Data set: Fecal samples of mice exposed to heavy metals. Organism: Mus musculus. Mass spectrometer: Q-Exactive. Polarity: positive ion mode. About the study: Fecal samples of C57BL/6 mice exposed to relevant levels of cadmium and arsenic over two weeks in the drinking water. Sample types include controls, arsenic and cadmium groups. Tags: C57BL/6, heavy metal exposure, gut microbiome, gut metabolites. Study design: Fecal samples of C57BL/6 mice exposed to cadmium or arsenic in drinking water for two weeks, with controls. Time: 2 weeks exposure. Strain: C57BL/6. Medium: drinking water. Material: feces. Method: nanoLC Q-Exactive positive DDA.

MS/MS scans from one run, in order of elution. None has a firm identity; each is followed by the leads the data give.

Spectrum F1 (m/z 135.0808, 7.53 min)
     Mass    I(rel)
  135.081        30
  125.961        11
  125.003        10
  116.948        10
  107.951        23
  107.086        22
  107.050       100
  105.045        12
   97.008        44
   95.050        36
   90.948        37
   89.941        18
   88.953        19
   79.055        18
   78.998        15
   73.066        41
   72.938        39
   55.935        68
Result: Composition C9H11O+; not identified further. A better scan would help confirm this. Some main peaks are unassigned, so the spectrum may be mixed.

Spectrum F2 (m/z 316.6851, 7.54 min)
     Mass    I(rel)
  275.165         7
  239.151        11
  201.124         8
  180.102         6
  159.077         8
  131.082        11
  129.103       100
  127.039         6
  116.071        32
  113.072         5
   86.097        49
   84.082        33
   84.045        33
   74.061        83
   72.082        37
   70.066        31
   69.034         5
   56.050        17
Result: Fragments with one fitting formula: 116.071 C5H10NO2+, 113.072 C5H9N2O+, 86.097 C5H12N+, 84.082 C5H10N+, 84.045 C4H6NO+, 74.061 C3H8NO+, 72.082 C4H10N+, 70.066 C4H8N+, 69.034 C4H5O+, 56.050 C3H6N+. Possible markers: 86.097 (leucine or isoleucine immonium), 84.082 (lysine or pipecolate immonium), 84.045 (glutamate or glutamine fragment). Formula: undetermined. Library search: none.

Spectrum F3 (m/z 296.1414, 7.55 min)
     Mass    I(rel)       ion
  210.112         7
  175.120         9
  156.077        13 C6H10N3O2+
  130.087        10 C6H12NO2+
  129.103        33
  128.071         8 C6H10NO2+
  120.081        13 C8H10N+
  116.071        39 C5H10NO2+
  114.067        11 C4H8N3O+
  110.072        23 C5H8N3+
  102.055         7 C4H8NO2+
   86.097        55 C5H12N+
   84.082        58 C5H10N+
   84.045        17 C4H6NO+
   74.061         8 C3H8NO+
   72.082       100 C4H10N+
   70.066        52  C4H8N+
   55.055         8   C4H7+
Result: Ion formula probably C17H18N3O2+. This spectrum alone may not be enough to confirm it. (p = 0.63).
Possible structures for C17H17N3O2 [M+H]+ (probability): Cc1nccn1CC1CCc2[nH]c3cc(O)ccc3c2C1=O, p=8% | Cc1nccn1CC1CCc2[nH]c3ccc(O)cc3c2C1=O, p=7% | Cc1nccn1CC1CCc2[nH]c3c(O)cccc3c2C1=O (in silico), p=4% | none of these, p=81%

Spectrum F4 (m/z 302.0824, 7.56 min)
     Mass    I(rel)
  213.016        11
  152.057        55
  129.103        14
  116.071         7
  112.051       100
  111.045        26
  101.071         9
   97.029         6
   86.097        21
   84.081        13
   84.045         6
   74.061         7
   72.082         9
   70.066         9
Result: Fragments with one fitting formula: 116.071 C5H10NO2+, 112.051 C4H6N3O+, 111.045 C6H7O2+, 101.071 C4H9N2O+, 97.029 C5H5O2+, 86.097 C5H12N+, 84.081 C5H10N+, 84.045 C4H6NO+, 74.061 C3H8NO+, 72.082 C4H10N+, 70.066 C4H8N+. Possible markers: 86.097 (leucine or isoleucine immonium). Formula: undetermined. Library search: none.

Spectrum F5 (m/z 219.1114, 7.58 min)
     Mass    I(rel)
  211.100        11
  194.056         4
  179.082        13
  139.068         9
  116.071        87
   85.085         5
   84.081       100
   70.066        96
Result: Fragments with one fitting formula: 116.071 C5H10NO2+, 84.081 C5H10N+, 70.066 C4H8N+. Possible markers: 84.081 (lysine or pipecolate immonium), 70.066 (proline immonium). Formula: undetermined. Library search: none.

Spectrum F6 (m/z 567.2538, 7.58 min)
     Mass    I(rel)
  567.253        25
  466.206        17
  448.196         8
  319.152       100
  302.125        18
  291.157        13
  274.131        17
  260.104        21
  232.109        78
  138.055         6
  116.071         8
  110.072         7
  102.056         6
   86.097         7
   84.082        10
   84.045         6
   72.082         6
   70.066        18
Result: Fragments with one fitting formula: 116.071 C5H10NO2+, 110.072 C5H8N3+, 102.056 C4H8NO2+, 86.097 C5H12N+, 84.082 C5H10N+, 84.045 C4H6NO+, 72.082 C4H10N+, 70.066 C4H8N+. Possible markers: 70.066 (proline immonium). Formula: undetermined. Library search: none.

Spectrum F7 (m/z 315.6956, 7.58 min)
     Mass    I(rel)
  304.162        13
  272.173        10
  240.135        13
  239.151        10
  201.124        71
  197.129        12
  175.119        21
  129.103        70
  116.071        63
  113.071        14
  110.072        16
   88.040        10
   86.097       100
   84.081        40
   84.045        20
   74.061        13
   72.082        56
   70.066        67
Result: Fragments with one fitting formula: 113.071 C5H9N2O+, 110.072 C5H8N3+, 88.040 C3H6NO2+, 86.097 C5H12N+, 84.081 C5H10N+, 84.045 C4H6NO+, 74.061 C3H8NO+, 72.082 C4H10N+, 70.066 C4H8N+. Possible markers: 110.072 (histidine immonium), 86.097 (leucine or isoleucine immonium), 84.081 (lysine or pipecolate immonium). Formula: undetermined. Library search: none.

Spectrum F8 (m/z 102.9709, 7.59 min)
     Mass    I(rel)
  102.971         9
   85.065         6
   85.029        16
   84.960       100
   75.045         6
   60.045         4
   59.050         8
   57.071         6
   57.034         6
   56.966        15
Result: Losses from the precursor: H2O to 84.960, CH2O2 to 56.966. Formula: undetermined. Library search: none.

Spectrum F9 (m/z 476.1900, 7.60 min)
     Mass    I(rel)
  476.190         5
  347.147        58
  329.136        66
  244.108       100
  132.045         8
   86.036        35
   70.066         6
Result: Fragments with one fitting formula: 70.066 C4H8N+. Formula candidates: C19H30N3O11+ 0.15. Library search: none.

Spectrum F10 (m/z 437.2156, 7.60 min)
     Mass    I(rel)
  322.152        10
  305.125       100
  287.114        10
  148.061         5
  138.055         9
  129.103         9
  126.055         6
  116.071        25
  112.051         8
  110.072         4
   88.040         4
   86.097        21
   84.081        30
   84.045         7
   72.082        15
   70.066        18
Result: Fragments with one fitting formula: 116.071 C5H10NO2+, 112.051 C4H6N3O+, 86.097 C5H12N+, 84.081 C5H10N+, 84.045 C4H6NO+, 72.082 C4H10N+, 70.066 C4H8N+. Possible markers: 86.097 (leucine or isoleucine immonium), 84.081 (lysine or pipecolate immonium), 70.066 (proline immonium). Formula: undetermined. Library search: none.

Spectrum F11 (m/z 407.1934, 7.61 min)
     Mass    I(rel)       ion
  407.192        13 precursor
  389.183        33 C19H25N4O5+ loss of H2O
  377.183         7 C18H25N4O5+ loss of CH2O
  371.172        32 C19H23N4O4+ loss of 2 H2O
  347.172       100 C17H23N4O4+ loss of C2H4O2
  329.161        52 C17H21N4O3+ loss of C2H6O3
  317.162        12 C16H21N4O3+ loss of C3H6O3
  305.161         8 C15H21N4O3+
  284.140        16 C16H18N3O2+
  266.129         8 C16H16N3O+
  242.129        16 C14H16N3O+
  214.134         9 C13H16N3+
  129.103         7 C6H13N2O+
  116.071        12 C5H10NO2+
   86.097        13 C5H12N+
   84.081        13 C5H10N+
   72.082        12 C4H10N+
   70.066        20  C4H8N+
Result: Ion formula probably C19H27N4O6+. (p = 0.56)

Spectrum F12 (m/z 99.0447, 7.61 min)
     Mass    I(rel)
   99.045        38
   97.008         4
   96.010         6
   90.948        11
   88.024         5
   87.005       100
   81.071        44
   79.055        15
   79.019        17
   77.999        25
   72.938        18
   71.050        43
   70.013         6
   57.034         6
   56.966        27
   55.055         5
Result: Ion formula probably C5H7O2+. Some main peaks are unassigned, so the spectrum may be mixed.

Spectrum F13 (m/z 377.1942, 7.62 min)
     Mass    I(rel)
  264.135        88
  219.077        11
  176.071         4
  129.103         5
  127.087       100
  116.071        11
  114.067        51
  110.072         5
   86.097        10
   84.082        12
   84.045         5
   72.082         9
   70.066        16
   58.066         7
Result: Fragments with one fitting formula: 116.071 C5H10NO2+, 114.067 C4H8N3O+, 110.072 C5H8N3+, 86.097 C5H12N+, 84.082 C5H10N+, 72.082 C4H10N+, 70.066 C4H8N+, 58.066 C3H8N+. Possible markers: 70.066 (proline immonium). Formula candidates: C17H25N6O4+ 0.13. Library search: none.

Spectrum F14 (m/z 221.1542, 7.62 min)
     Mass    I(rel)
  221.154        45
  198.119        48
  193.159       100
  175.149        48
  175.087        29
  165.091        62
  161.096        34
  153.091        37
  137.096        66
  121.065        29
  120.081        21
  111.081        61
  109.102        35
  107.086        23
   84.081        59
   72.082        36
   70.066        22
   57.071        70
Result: The ion at 111.081 would be the monomer if this is a proton-bound dimer. Losses from the precursor: CO to 193.159, CH2O2 to 175.149, C4H8 to 165.091, C5H8 to 153.091. Fragments with one fitting formula: 121.065 C8H9O+, 111.081 C7H11O+, 109.102 C8H13+, 107.086 C8H11+, 84.081 C5H10N+, 72.082 C4H10N+, 70.066 C4H8N+, 57.071 C4H9+. Possible markers: 84.081 (lysine or pipecolate immonium), 70.066 (proline immonium). Formula: undetermined. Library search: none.

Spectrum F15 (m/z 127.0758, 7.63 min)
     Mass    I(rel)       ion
  127.076        28 precursor
  109.102        70
  109.065        39 C7H9O+ loss of H2O
  109.029        21
   99.081        11 C6H11O+ loss of CO
   85.065        37 C5H9O+ loss of C2H2O
   85.029         8 C4H5O2+ loss of C3H6
   83.050        17 C5H7O+ loss of C2H4O
   82.066        12
   81.071       100 C6H9+ loss of CH2O2
   81.034        11 C5H5O+ loss of C2H6O
   79.055        20 C6H7+ loss of CH4O2
   71.050        24 C4H7O+ loss of C3H4O
   69.071        16 C5H9+ loss of C2H2O2
   67.055        40 C5H7+ loss of C2H4O2
   57.071        18 C4H9+ loss of C3H2O2
   57.034        23 C3H5O+ loss of C4H6O
   55.055        10 C4H7+ loss of C3H4O2
Result: Ion C7H11O2+, likely [M+H]+ of C7H10O2; structure open. (p = 0.88)

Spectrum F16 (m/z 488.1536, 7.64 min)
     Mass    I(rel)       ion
  488.153        31 precursor
  359.110         8 C15H15N6O5+
  341.100        22
  317.088        17
  313.105        23
  299.078         5
  271.083        20
  194.068       100
  176.057        14
  152.046         5 C6H6N3O2+
  120.045        20 C7H6NO+
   86.036         6
Result: Ion formula probably C20H22N7O8+. (p = 0.56)

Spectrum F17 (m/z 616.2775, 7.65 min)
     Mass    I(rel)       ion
  484.187        24 C20H30N5O7S+
  369.160        35
  341.165        37
  328.133        26
  311.172        81
  310.123        24
  294.145        54 C14H20N3O4+
  256.075        50
  248.140        23 C13H18N3O2+
  243.080        22
  239.049        35
  180.077        22 C8H10N3O2+
  136.062        43 C5H6N5+
  116.071        86 C5H10NO2+
  112.051        25 C4H6N3O+
  101.072        32 C4H9N2O+
   86.097       100 C5H12N+
   70.066        31  C4H8N+
Result: Ion C25H42N7O9S+, likely [M+H]+ of C25H41N7O9S; structure open. (p = 0.77)

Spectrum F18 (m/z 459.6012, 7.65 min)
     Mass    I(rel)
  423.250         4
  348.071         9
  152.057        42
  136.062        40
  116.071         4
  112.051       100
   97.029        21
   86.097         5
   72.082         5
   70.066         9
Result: Fragments with one fitting formula: 112.051 C4H6N3O+, 97.029 C5H5O2+, 86.097 C5H12N+, 72.082 C4H10N+, 70.066 C4H8N+. Formula: undetermined. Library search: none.

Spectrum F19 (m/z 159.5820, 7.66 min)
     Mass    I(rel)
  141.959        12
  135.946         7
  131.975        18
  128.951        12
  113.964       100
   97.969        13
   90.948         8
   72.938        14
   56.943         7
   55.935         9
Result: Reads as inorganic or metal-containing ion. (p = 0.80)

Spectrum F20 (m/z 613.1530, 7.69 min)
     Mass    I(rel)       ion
  348.071        66
  232.083         6
  181.050         5
  152.057        50
  136.062       100 C5H6N5+
   97.029        86 C5H5O2+
   70.066         5  C4H8N+
Result: Ion C20H26N10O11P+, likely [M+H]+ of C20H25N10O11P; structure open. Likely class: Purine nucleotides. (p = 0.96).
Possible structures for C20H25N10O11P [M+H]+ (probability): Nc1nc2c(ncn2C2OC(CO)C(OP(=O)(O)OCC3OC(n4cnc5c(N)ncnc54)C(O)C3O)C2O)c(=O)[nH]1, p=14% | Nc1nc2c(ncn2C2OC(CO)C(O)C2OP(=O)(O)OCC2OC(n3cnc4c(N)ncnc43)C(O)C2O)c(=O)[nH]1, p=10% | Nc1nc2c(ncn2C2OC(COP(=O)(O)OC3C(CO)OC(n4cnc5c(N)ncnc54)C3O)C(O)C2O)c(=O)[nH]1, p=8% | none of these, p=68%

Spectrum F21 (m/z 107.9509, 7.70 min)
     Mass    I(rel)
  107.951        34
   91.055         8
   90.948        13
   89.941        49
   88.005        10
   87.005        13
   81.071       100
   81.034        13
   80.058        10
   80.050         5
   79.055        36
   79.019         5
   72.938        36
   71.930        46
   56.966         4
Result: Likely iron adduct ion: FeH4O3+. (p = 0.97)

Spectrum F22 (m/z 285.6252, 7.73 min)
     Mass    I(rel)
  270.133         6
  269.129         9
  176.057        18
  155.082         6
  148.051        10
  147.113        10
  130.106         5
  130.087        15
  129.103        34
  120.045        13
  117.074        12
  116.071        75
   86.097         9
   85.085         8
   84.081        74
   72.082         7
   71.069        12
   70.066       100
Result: Fragments with one fitting formula: 84.081 C5H10N+, 72.082 C4H10N+, 70.066 C4H8N+. Possible markers: 84.081 (lysine or pipecolate immonium), 70.066 (proline immonium). Formula: undetermined. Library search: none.

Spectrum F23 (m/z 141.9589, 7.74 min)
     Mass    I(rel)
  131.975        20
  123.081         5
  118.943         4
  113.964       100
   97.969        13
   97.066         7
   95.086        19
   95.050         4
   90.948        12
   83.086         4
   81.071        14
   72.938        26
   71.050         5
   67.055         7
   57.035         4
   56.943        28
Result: Likely iron adduct ion: FeC3H4NO2+. (p = 0.97)

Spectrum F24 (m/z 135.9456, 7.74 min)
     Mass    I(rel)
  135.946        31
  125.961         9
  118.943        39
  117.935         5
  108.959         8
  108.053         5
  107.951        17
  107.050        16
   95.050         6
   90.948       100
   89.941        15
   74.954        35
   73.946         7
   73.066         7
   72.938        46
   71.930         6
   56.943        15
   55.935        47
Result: Reads as inorganic or metal-containing ion. (p = 0.80)

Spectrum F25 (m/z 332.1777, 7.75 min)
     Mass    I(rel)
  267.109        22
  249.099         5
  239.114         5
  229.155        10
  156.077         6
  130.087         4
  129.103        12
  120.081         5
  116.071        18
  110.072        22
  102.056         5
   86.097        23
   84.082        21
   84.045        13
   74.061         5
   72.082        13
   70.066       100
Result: Fragments with one fitting formula: 120.081 C8H10N+, 116.071 C5H10NO2+, 110.072 C5H8N3+, 102.056 C4H8NO2+, 86.097 C5H12N+, 84.082 C5H10N+, 84.045 C4H6NO+, 72.082 C4H10N+, 70.066 C4H8N+. Possible markers: 110.072 (histidine immonium), 86.097 (leucine or isoleucine immonium), 84.082 (lysine or pipecolate immonium). Formula: undetermined. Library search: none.
